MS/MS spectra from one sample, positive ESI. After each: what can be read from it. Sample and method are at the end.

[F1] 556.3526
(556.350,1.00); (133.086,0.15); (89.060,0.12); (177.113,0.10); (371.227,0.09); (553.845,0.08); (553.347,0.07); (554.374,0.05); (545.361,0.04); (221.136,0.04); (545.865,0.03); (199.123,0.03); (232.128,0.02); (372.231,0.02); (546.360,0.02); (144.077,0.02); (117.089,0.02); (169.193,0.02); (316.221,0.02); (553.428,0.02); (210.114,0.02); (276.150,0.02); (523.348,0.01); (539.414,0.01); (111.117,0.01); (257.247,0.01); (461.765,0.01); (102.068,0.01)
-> Small ions: 133.086 C6H13O3+, 111.117 C8H15+, 89.060 C4H9O2+. Possible markers: 133.086 (polyethylene glycol unit), 89.060 (polyethylene glycol unit). Observed at 6.3 min.

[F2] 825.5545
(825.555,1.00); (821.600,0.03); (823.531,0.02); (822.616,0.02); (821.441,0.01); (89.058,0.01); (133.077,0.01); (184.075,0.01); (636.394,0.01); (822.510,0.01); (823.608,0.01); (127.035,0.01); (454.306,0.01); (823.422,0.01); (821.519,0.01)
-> Best ion formula, uncertain: C40H82NaO15+. This ion alone may not settle the call. Observed at 6.3 min.

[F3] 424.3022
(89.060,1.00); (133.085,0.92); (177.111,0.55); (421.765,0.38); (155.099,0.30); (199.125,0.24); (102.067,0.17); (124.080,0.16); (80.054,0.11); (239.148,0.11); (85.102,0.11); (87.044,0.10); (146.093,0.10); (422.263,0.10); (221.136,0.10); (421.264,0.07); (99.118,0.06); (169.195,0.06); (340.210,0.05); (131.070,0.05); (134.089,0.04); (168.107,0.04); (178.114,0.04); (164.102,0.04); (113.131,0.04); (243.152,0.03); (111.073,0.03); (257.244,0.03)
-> Small ions: 169.195 C12H25+, 133.085 C6H13O3+, 89.060 C4H9O2+, 87.044 C4H7O2+. Possible markers: 133.085 (polyethylene glycol unit), 89.060 (polyethylene glycol unit). Observed at 6.3 min.

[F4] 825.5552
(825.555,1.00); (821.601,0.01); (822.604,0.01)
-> Best ion formula, uncertain: C40H82NaO15+. This ion alone may not settle the call. Observed at 6.3 min.

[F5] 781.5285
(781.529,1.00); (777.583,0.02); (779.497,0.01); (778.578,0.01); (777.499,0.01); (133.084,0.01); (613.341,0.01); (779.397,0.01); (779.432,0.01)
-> Best ion formula, uncertain: C38H78NaO14+. This ion alone may not settle the call. Observed at 6.3 min.

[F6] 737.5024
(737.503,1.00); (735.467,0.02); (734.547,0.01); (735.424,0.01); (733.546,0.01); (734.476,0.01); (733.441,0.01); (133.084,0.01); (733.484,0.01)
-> Best ion formula, uncertain: C36H74NaO13+. This scan alone may not settle the call. Observed at 6.3 min.

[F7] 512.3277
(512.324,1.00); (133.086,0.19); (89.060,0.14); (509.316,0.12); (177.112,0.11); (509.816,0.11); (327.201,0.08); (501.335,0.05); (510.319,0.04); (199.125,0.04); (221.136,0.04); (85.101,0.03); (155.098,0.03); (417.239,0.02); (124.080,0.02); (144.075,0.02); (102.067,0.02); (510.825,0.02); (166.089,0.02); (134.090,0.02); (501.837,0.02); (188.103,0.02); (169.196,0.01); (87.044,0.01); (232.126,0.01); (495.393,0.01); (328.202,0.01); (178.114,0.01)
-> Small ions: 133.086 C6H13O3+, 89.060 C4H9O2+, 87.044 C4H7O2+, 85.101 C6H13+. Possible markers: 133.086 (polyethylene glycol unit), 89.060 (polyethylene glycol unit). Observed at 6.3 min.

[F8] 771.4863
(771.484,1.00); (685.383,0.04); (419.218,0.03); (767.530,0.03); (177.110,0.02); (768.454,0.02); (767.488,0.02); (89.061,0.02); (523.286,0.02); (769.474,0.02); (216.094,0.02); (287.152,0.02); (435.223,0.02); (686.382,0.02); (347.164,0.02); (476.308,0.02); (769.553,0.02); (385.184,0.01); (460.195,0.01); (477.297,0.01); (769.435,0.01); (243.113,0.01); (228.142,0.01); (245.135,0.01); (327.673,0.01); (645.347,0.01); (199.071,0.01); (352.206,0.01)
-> Best ion formula, uncertain: C41H71O13+. This scan alone may not settle the call. Observed at 6.2 min.

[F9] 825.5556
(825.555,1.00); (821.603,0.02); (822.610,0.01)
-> Best ion formula, uncertain: C40H82NaO15+. This ion alone may not settle the call. Observed at 6.4 min.

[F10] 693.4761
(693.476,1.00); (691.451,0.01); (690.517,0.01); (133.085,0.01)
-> The ion is C34H70NaO12+. This ion alone may not settle the call. Observed at 6.3 min.

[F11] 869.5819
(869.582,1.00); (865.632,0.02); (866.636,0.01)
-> Best ion formula, uncertain: C42H86NaO16+. This ion alone may not settle the call. Observed at 6.3 min.

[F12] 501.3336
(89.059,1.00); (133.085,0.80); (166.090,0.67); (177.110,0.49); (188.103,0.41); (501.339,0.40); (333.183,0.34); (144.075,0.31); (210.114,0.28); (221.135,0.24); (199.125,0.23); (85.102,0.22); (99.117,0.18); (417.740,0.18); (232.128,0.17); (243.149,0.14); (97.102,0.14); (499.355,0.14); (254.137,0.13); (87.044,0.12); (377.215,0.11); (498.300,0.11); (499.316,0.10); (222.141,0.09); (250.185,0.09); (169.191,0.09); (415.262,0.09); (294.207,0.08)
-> Small ions: 133.085 C6H13O3+, 89.059 C4H9O2+, 87.044 C4H7O2+, 85.102 C6H13+. Possible markers: 133.085 (polyethylene glycol unit), 89.059 (polyethylene glycol unit). Observed at 6.3 min.

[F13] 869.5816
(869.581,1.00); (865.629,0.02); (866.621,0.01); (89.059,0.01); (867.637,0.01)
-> Best ion formula, uncertain: C42H86NaO16+. This ion alone may not settle the call. Observed at 6.4 min.

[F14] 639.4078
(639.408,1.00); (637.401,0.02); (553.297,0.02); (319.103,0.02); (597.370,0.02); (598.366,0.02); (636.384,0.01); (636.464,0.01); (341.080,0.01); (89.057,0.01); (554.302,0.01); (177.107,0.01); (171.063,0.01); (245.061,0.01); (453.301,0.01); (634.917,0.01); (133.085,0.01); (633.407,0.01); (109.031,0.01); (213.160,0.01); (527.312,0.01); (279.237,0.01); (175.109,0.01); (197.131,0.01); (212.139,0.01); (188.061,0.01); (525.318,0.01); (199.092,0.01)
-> Best ion formula, uncertain: C33H60NaO10+. This scan alone may not settle the call. Observed at 6.2 min.

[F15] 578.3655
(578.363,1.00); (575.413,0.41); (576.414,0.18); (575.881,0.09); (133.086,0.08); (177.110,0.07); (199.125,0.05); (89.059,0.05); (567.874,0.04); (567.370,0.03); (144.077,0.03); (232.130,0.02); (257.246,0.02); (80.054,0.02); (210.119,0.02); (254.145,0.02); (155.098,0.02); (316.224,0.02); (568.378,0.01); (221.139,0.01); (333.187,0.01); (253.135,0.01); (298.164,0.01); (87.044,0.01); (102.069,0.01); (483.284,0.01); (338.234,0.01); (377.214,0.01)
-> Small ions: 133.086 C6H13O3+, 89.059 C4H9O2+. Possible markers: 133.086 (polyethylene glycol unit). Observed at 6.3 min.

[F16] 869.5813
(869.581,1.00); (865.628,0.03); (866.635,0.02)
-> Best ion formula, uncertain: C42H86NaO16+. This ion alone may not settle the call. Observed at 6.3 min.

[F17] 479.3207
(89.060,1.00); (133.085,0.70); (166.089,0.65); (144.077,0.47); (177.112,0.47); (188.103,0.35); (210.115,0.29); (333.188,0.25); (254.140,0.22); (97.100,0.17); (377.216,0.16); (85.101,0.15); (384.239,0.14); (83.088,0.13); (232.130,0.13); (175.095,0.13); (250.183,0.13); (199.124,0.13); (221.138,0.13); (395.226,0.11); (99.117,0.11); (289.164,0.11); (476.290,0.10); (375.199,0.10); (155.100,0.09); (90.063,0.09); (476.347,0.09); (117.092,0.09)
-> Small ions: 133.085 C6H13O3+, 99.117 C7H15+, 97.100 C7H13+, 85.101 C6H13+. Possible markers: 133.085 (polyethylene glycol unit). Observed at 6.3 min.

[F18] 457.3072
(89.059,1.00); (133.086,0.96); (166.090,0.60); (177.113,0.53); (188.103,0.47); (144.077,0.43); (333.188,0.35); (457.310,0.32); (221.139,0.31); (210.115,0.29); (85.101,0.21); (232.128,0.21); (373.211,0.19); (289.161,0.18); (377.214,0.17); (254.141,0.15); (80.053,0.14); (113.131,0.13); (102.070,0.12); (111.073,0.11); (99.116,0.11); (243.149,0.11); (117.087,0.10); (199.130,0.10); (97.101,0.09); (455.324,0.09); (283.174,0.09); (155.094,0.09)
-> Small ions: 133.086 C6H13O3+, 99.116 C7H15+, 97.101 C7H13+, 89.059 C4H9O2+, 85.101 C6H13+. Possible markers: 133.086 (polyethylene glycol unit), 89.059 (polyethylene glycol unit). Observed at 6.3 min.

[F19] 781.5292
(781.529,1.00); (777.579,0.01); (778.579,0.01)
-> Best ion formula, uncertain: C38H78NaO14+. This ion alone may not settle the call. Observed at 6.4 min.
